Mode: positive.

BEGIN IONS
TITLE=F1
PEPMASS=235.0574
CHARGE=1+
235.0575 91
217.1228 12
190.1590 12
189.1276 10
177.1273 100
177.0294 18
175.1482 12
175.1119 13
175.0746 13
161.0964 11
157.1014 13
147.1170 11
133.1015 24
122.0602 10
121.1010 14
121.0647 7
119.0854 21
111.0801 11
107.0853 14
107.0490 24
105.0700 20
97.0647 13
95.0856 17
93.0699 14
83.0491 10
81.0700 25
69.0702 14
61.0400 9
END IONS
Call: Likely formula C10H12O5 ([M+Na]+, ion C10H12NaO5+). Retention 174 s.

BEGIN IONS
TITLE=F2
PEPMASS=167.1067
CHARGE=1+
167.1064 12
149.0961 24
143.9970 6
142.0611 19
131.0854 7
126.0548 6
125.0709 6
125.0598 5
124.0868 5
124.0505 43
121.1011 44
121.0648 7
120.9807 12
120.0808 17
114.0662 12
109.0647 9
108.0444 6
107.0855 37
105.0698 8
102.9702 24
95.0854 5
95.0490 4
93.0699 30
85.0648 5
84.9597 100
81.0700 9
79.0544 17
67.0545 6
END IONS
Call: Precursor loses H2O to 149.0961, CH2O2 to 121.1011, C2H4O2 to 107.0855. Low-mass fragments fit 149.0961 C10H13O+, 125.0709 C6H9N2O+, 124.0505 C5H6N3O+, 121.1011 C9H13+, 121.0648 C8H9O+, 120.0808 C8H10N+, 114.0662 C4H8N3O+, 109.0647 C7H9O+, 108.0444 C6H6NO+, 107.0855 C8H11+, 105.0698 C8H9+, 95.0854 C7H11+, 93.0699 C7H9+, 81.0700 C6H9+, 79.0544 C6H7+, 67.0545 C5H7+. No confident formula. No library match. Retention 169 s.

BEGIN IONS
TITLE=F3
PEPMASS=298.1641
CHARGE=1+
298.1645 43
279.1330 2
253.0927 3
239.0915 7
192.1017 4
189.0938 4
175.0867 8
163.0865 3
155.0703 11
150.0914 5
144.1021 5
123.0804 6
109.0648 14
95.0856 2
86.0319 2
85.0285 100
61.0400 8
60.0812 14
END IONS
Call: Best ion formula, uncertain: C15H24NO5+. This ion alone may not settle the call. Confidence 0.88. Retention 168 s.
Fragment ions: 298.1645: precursor; 239.0915: C12H15O5+; 155.0703: C8H11O3+; 150.0914: C9H12NO+; 144.1021: C7H14NO2+; 123.0804: C8H11O+; 109.0648: C7H9O+; 85.0285: C4H5O2+; 60.0812: C3H10N+

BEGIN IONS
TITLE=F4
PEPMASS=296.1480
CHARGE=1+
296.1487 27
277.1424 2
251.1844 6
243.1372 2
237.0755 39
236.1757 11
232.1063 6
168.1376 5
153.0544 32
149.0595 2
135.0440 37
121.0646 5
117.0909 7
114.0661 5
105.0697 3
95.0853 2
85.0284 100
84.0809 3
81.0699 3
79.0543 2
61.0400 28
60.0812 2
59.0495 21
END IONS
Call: Best ion formula, uncertain: C15H22NO5+. Confidence 0.51. Retention 171 s.
Fragment ions: 296.1487: precursor; 237.0755: C12H13O5+; 168.1376: C10H18NO+; 153.0544: C8H9O3+; 135.0440: C8H7O2+; 121.0646: C8H9O+; 117.0909: C6H13O2+; 85.0284: C4H5O2+; 59.0495: C3H7O+

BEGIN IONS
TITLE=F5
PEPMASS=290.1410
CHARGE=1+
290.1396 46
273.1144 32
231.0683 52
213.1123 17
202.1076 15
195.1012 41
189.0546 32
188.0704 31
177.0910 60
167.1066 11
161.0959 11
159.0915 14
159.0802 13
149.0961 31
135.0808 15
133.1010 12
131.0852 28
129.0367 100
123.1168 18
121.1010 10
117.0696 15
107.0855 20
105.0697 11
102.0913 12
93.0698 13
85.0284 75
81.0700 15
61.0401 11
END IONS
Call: Precursor loses NH3 to 273.1144, C3H9N to 231.0683. Tentative formulas, best first: C13H24NO4S+ (86% of fragment height). Assuming C13H24NO4S+: assigned ions: 273.1144 C13H21O4S+, 231.0683 C10H15O4S+, 213.1123 C11H17O4+, 202.1076 C9H16NO4+, 195.1012 C11H15O3+, 177.0910 C11H13O2+, 167.1066 C10H15O2+, 161.0959 C11H13O+, 159.0802 C11H11O+, 149.0961 C10H13O+, 135.0808 C9H11O+, 133.1010 C10H13+, 131.0852 C10H11+, 129.0367 C6H9OS+, 123.1168 C9H15+, 121.1010 C9H13+, 117.0696 C9H9+, 107.0855 C8H11+, 105.0697 C8H9+, 102.0913 C5H12NO+, 93.0698 C7H9+, 85.0284 C4H5O2+, 81.0700 C6H9+. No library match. Retention 173 s.

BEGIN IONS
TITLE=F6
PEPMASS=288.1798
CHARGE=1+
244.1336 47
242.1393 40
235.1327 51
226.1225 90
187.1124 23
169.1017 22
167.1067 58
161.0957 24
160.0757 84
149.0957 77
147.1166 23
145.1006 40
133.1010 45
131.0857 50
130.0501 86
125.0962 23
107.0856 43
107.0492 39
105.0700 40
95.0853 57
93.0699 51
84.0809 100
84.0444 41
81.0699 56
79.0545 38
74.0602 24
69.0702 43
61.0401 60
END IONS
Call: Ion formula C14H26NO5+; adduct and structure open. A better scan would help confirm this. Confidence 0.95. Retention 165 s.
Fragment ions: 242.1393: C12H20NO4+; 235.1327: C14H19O3+; 187.1124: C13H15O+; 169.1017: C13H13+; 167.1067: C10H15O2+; 161.0957: C11H13O+; 149.0957: C10H13O+; 147.1166: C11H15+; 145.1006: C11H13+; 133.1010: C10H13+; 131.0857: C10H11+; 125.0962: C8H13O+; 107.0856: C8H11+; 107.0492: C7H7O+; 105.0700: C8H9+; 95.0853: C7H11+; 93.0699: C7H9+; 81.0699: C6H9+; 79.0545: C6H7+; 69.0702: C5H9+

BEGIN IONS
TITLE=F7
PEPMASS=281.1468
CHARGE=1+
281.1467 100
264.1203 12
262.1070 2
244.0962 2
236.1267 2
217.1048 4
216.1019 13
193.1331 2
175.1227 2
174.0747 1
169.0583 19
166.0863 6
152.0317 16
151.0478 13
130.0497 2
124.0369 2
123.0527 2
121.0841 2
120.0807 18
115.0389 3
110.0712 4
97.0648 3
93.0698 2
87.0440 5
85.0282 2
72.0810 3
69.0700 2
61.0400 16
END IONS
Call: Likely Gln-C7:0, CCCCCCC(=O)NC(CCC(N)=O)C(=O)O or a close isomer (C12H22N2O4, [M+Na]+). Likely class: Carboxylic acids and derivatives. Confidence 0.77. Retention 173 s.
Fragment ions: 281.1467: precursor; 264.1203: C12H19NNaO4+; 236.1267: C11H19NNaO3+; 193.1331: C11H17N2O+; 175.1227: C11H15N2+; 169.0583: C5H10N2NaO3+; 166.0863: C9H12NO2+; 152.0317: C5H7NNaO3+; 151.0478: C5H8N2NaO2+; 130.0497: C5H8NO3+; 124.0369: C4H7NNaO2+; 123.0527: C4H8N2NaO+; 120.0807: C8H10N+; 115.0389: C5H7O3+; 97.0648: C6H9O+; 93.0698: C7H9+; 87.0440: C4H7O2+; 85.0282: C4H5O2+; 72.0810: C4H10N+; 69.0700: C5H9+

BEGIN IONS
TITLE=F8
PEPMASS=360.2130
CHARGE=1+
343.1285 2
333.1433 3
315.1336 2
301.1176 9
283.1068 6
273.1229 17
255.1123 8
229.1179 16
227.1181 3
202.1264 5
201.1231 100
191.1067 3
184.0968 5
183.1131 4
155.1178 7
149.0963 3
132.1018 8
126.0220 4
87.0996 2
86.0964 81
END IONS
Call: [M+H]+ of C16H29N3O6; a weak lead is Asp-Ile-Ile, CCC(C)C(NC(=O)C(NC(=O)C(N)CC(=O)O)C(C)CC)C(=O)O or something close to it. Confidence 0.51. Retention 171 s.
Fragment ions: 229.1179: C10H17N2O4+; 201.1231: C9H17N2O3+; 184.0968: C9H14NO3+; 183.1131: C9H15N2O2+; 155.1178: C8H15N2O+; 132.1018: C6H14NO2+; 86.0964: C5H12N+

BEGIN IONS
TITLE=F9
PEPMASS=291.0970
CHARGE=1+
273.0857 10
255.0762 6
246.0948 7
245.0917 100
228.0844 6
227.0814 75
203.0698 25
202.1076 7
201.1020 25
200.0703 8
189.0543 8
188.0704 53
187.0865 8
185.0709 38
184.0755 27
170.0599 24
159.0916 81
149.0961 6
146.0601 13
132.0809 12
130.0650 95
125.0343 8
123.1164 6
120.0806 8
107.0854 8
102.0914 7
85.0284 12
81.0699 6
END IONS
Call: Tentatively Malonyltryptophan, O=C(O)CC(=O)NC(Cc1c[nH]c2ccccc12)C(=O)O (C14H14N2O5, [M+H]+). Likely class: Carboxylic acids and derivatives. Confidence 0.66. Retention 170 s.
Fragment ions: 273.0857: C14H13N2O4+; 255.0762: C14H11N2O3+; 245.0917: C13H13N2O3+; 227.0814: C13H11N2O2+; 203.0698: C12H11O3+; 201.1020: C12H13N2O+; 200.0703: C12H10NO2+; 189.0543: C11H9O3+; 188.0704: C11H10NO2+; 187.0865: C11H11N2O+; 185.0709: C11H9N2O+; 184.0755: C12H10NO+; 170.0599: C11H8NO+; 159.0916: C10H11N2+; 149.0961: C10H13O+; 146.0601: C9H8NO+; 132.0809: C9H10N+; 130.0650: C9H8N+; 125.0343: C5H5N2O2+; 120.0806: C8H10N+; 107.0854: C8H11+; 85.0284: C4H5O2+; 81.0699: C6H9+
Chance of each structure for C14H14N2O5 [M+H]+: Malonyltryptophan, O=C(O)CC(=O)NC(Cc1c[nH]c2ccccc12)C(=O)O 66%; other 34%

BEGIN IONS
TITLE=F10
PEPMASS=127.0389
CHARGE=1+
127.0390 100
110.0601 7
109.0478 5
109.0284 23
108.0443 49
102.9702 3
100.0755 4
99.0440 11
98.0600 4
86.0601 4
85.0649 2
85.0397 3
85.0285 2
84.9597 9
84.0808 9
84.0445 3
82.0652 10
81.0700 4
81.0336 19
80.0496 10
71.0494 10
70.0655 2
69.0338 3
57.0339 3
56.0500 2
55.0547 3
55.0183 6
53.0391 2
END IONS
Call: Precursor loses H2O to 109.0284, CO to 99.0440, CH2O2 to 81.0336. Low-mass fragments fit 109.0284 C6H5O2+, 99.0440 C5H7O2+, 85.0397 C3H5N2O+, 81.0336 C5H5O+, 71.0494 C4H7O+, 69.0338 C4H5O+, 57.0339 C3H5O+, 55.0547 C4H7+, 55.0183 C3H3O+. No confident formula. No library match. Retention 164 s.

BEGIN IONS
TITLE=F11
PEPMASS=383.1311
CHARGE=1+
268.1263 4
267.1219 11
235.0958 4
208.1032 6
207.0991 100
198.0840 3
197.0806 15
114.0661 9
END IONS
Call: Likely formula C16H24O9 ([M+Na]+, ion C16H24NaO9+). A better scan would help confirm this. Confidence 0.70. Retention 171 s.
Fragment ions: 267.1219: C14H19O5+; 207.0991: C10H16NaO3+; 197.0806: C10H13O4+

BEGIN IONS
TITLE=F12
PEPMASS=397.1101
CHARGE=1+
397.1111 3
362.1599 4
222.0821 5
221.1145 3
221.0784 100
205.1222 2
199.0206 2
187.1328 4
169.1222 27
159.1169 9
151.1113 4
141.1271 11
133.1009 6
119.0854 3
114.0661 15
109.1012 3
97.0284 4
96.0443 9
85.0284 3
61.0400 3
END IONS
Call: Likely formula C16H22O10 ([M+Na]+, ion C16H22NaO10+). Confidence 0.84. Retention 174 s.
Fragment ions: 397.1111: precursor; 221.0784: C10H14NaO4+; 187.1328: C10H19O3+; 169.1222: C10H17O2+; 159.1169: C12H15+; 151.1113: C10H15O+; 141.1271: C9H17O+; 133.1009: C10H13+

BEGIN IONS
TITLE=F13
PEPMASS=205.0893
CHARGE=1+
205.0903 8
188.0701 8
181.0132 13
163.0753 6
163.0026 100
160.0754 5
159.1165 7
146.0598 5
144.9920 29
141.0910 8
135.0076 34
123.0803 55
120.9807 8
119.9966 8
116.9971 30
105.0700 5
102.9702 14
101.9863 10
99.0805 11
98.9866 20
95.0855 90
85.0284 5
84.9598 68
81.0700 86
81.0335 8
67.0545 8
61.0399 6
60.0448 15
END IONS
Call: Best ion formula, uncertain: C9H17O3S+. Much of the strong signal is not assigned to this ion. Retention 167 s.

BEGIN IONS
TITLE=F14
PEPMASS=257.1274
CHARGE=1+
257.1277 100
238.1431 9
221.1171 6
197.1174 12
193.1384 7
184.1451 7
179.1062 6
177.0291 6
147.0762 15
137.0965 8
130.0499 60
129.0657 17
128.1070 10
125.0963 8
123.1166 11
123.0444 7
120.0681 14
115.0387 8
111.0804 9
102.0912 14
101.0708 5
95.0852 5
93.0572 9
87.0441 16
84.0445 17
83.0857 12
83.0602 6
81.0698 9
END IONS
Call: Best ion formula, uncertain: C15H17N2O2+. Confidence 0.81. Retention 163 s.
Fragment ions: 257.1277: precursor; 179.1062: C11H15O2+; 137.0965: C9H13O+; 129.0657: C5H9N2O2+; 125.0963: C8H13O+; 123.0444: C7H7O2+; 120.0681: C7H8N2+•; 111.0804: C7H11O+; 102.0912: C5H12NO+; 101.0708: C4H9N2O+; 95.0852: C7H11+; 93.0572: C6H7N+•; 87.0441: C4H7O2+; 84.0445: C4H6NO+; 83.0857: C6H11+; 83.0602: C4H7N2+; 81.0698: C6H9+

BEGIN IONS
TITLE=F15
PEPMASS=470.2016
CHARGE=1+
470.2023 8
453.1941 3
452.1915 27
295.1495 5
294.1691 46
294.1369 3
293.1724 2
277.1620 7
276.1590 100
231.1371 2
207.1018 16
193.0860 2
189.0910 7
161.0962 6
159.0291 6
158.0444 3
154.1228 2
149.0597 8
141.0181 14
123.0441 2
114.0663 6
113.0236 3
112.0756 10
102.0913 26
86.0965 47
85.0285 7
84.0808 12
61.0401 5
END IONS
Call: Best ion formula, uncertain: C22H32NO10+. This ion alone may not settle the call. Confidence 0.61. Retention 167 s.
Fragment ions: 470.2023: precursor; 452.1915: C22H30NO9+; 294.1691: C16H24NO4+; 276.1590: C16H22NO3+; 207.1018: C12H15O3+; 189.0910: C12H13O2+; 161.0962: C11H13O+; 159.0291: C6H7O5+; 149.0597: C9H9O2+; 141.0181: C6H5O4+; 85.0285: C4H5O2+

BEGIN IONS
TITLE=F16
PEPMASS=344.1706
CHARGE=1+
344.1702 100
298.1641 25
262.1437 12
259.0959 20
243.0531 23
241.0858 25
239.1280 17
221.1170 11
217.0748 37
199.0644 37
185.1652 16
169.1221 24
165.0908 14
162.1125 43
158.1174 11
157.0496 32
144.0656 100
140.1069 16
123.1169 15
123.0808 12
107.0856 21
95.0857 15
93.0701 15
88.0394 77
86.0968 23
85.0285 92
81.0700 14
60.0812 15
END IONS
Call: Best ion formula, uncertain: C16H26NO7+. Confidence 0.63. Retention 164 s.
Fragment ions: 344.1702: precursor; 298.1641: C15H24NO5+; 262.1437: C15H20NO3+; 259.0959: C15H15O4+; 241.0858: C15H13O3+; 239.1280: C13H19O4+; 221.1170: C13H17O3+; 169.1221: C10H17O2+; 165.0908: C10H13O2+; 162.1125: C7H16NO3+; 158.1174: C8H16NO2+; 157.0496: C7H9O4+; 144.0656: C6H10NO3+; 140.1069: C8H14NO+; 123.1169: C9H15+; 123.0808: C8H11O+; 107.0856: C8H11+; 95.0857: C7H11+; 93.0701: C7H9+; 88.0394: C3H6NO2+; 86.0968: C5H12N+; 85.0285: C4H5O2+; 81.0700: C6H9+; 60.0812: C3H10N+

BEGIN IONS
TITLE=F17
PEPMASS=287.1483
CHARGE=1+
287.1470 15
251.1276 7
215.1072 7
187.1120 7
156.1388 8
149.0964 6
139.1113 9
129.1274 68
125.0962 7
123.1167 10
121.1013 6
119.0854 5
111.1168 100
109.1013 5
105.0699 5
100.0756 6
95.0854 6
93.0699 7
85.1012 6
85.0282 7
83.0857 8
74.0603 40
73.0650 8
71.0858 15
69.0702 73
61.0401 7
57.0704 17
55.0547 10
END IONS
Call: Likely formula C14H22O6 ([M+H]+, ion C14H23O6+). A better scan would help confirm this. Confidence 0.84. Retention 168 s.
Fragment ions: 287.1470: precursor; 251.1276: C14H19O4+; 215.1072: C14H15O2+; 187.1120: C13H15O+; 149.0964: C10H13O+; 139.1113: C9H15O+; 129.1274: C8H17O+; 125.0962: C8H13O+; 123.1167: C9H15+; 121.1013: C9H13+; 119.0854: C9H11+; 111.1168: C8H15+; 109.1013: C8H13+; 105.0699: C8H9+; 95.0854: C7H11+; 93.0699: C7H9+; 85.1012: C6H13+; 85.0282: C4H5O2+; 83.0857: C6H11+; 73.0650: C4H9O+; 71.0858: C5H11+; 69.0702: C5H9+; 57.0704: C4H9+; 55.0547: C4H7+

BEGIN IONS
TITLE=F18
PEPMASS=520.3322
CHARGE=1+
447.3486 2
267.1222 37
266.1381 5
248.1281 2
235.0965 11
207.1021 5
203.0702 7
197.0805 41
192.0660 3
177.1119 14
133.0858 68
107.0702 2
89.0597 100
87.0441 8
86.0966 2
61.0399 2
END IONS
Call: Tentatively undecaethylene glycol, OCCOCCOCCOCCOCCOCCOCCOCCOCCOCCOCCO (C22H46O12, [M+NH4]+). Likely class: Organooxygen compounds. Confidence 0.60. Retention 172 s.
Fragment ions: 267.1222: C14H19O5+; 266.1381: C14H20NO4+; 235.0965: C13H15O4+; 207.1021: C12H15O3+; 203.0702: C12H11O3+; 197.0805: C10H13O4+; 177.1119: C8H17O4+; 133.0858: C6H13O3+; 89.0597: C4H9O2+; 87.0441: C4H7O2+
Chance of each structure for C22H46O12 [M+NH4]+: undecaethylene glycol, OCCOCCOCCOCCOCCOCCOCCOCCOCCOCCOCCO 60%; other 40%

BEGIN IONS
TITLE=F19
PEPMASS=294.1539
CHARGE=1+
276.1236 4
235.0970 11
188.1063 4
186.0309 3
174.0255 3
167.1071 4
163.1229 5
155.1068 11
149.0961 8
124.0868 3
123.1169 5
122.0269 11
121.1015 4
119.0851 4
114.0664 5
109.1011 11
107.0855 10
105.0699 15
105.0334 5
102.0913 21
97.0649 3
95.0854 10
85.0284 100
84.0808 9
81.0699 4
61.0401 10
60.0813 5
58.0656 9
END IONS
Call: Tentative formulas, best first: C12H24NO7+ (78% of fragment height). Assuming C12H24NO7+: fragment formulas: 167.1071 C10H15O2+, 155.1068 C9H15O2+, 149.0961 C10H13O+, 123.1169 C9H15+, 119.0851 C9H11+, 109.1011 C8H13+, 107.0855 C8H11+, 105.0699 C8H9+, 105.0334 C7H5O+, 95.0854 C7H11+, 85.0284 C4H5O2+, 81.0699 C6H9+. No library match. Retention 164 s.

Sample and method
Species: Homo sapiens
Mass spectrometer: Q Exactive
Study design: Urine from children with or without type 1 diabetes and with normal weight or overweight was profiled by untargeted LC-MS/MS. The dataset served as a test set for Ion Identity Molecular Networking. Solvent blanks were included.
Sample: clinical group: type 1 diabetes, overweight; material: urine; method: C18 RP-UHPLC, positive mode, Q Exactive
Study: IIN - Seed Urine Data
